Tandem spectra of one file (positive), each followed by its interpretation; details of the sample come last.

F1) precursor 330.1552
m=55.0546 h=4 "C4H7+" | m=70.0654 h=5 "C4H8N+" |
m=72.0810 h=6 "C4H10N+" | m=85.0649 h=69 "C5H9O+" |
m=86.0965 h=7 "C5H12N+" | m=94.0288 h=10 "C5H4NO+" |
m=122.0713 h=6 "C6H8N3+" | m=128.1182 h=6 "C6H14N3+" |
m=140.0816 h=7 "C6H10N3O+" | m=157.1085 h=11 "C6H13N4O+" |
m=159.1603 h=11 | m=183.0879 h=8 "C7H11N4O2+" |
m=187.0500 h=8 "C10H7N2O2+" | m=243.0124 h=6 |
m=246.0987 h=32 "C11H12N5O2+ (C5H8O lost)" | m=252.0000 h=10 |
m=255.1240 h=6 "C14H15N4O+ (C2H5NO2 lost)" | m=269.1019 h=7 |
m=281.1032 h=47 "C15H13N4O2+ (CH7NO lost)" | m=298.1297 h=89 "C15H16N5O2+ (CH4O lost)" |
m=302.8766 h=5 | m=330.1556 h=100 "C16H20N5O3+ (precursor)"
ID: Likely formula C16H19N5O3 ([M+H]+, ion C16H20N5O3+). tR 162 s.

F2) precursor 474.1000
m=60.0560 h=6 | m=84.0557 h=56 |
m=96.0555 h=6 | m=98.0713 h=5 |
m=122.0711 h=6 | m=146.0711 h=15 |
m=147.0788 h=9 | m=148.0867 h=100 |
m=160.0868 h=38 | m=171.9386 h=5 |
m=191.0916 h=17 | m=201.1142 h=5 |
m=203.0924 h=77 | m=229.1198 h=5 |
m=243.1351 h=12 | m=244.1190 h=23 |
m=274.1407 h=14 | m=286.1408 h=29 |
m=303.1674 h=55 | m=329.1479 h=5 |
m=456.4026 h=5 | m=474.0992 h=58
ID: Fragments with one fitting formula: 160.0868 C9H10N3+, 148.0867 C8H10N3+, 146.0711 C8H8N3+, 122.0711 C6H8N3+, 96.0555 C4H6N3+, 84.0557 C3H6N3+. No formula scored well. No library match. tR 167 s.

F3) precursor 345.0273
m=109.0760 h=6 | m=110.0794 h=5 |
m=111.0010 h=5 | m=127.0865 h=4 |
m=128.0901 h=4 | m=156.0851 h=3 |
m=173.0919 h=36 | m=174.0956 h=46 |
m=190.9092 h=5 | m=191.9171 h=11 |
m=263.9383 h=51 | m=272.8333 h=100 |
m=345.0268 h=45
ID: Ion formula probably C12H15BrN3O4+. The selected precursor is its M+1 isotope peak. tR 167 s.

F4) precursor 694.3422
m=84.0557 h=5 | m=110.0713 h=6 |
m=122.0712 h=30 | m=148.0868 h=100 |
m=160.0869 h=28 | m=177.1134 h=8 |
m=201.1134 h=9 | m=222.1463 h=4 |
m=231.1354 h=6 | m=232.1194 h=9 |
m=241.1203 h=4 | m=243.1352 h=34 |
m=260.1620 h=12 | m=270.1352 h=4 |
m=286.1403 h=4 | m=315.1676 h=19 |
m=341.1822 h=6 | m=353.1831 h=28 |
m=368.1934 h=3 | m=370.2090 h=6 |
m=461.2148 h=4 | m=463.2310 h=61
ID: Fragments with one fitting formula: 160.0869 C9H10N3+, 148.0868 C8H10N3+, 122.0712 C6H8N3+, 110.0713 C5H8N3+. No formula scored well. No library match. tR 163 s.

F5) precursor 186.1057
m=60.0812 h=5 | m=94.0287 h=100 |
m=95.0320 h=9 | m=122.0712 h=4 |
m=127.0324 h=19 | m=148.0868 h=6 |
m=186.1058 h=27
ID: Composition C8H16N3S+; not identified further. This scan alone may not settle the call. Much of the strong signal is not assigned to this ion. tR 170 s.

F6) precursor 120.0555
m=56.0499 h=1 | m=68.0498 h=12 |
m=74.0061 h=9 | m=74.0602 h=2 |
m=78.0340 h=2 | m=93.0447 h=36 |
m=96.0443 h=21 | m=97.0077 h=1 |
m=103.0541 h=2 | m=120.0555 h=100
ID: Composition C6H6N3+; not identified further. tR 169 s.

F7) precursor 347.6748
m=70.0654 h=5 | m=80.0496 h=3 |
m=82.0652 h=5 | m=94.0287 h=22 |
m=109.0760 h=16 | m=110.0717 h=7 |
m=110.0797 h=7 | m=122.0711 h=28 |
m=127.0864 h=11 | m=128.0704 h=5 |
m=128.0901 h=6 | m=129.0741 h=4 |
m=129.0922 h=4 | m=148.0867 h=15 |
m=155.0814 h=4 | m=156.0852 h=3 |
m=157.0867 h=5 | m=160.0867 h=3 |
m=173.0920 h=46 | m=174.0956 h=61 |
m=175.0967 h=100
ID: Fragments with one fitting formula: 127.0864 C6H11N2O+, 122.0711 C6H8N3+, 109.0760 C6H9N2+, 94.0287 C5H4NO+, 82.0652 C5H8N+, 70.0654 C4H8N+. No formula scored well. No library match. tR 158 s.

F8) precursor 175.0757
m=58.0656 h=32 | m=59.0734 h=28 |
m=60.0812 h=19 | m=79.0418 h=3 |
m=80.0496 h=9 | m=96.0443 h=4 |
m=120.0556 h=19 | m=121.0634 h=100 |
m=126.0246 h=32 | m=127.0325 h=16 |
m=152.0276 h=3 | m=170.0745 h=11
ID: Fragments with one fitting formula: 120.0556 C6H6N3+, 80.0496 C5H6N+, 60.0812 C3H10N+, 58.0656 C3H8N+. No formula scored well. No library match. tR 171 s.

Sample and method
Source given for the study: environmental samples
MS platform: Q Exactive
Preparation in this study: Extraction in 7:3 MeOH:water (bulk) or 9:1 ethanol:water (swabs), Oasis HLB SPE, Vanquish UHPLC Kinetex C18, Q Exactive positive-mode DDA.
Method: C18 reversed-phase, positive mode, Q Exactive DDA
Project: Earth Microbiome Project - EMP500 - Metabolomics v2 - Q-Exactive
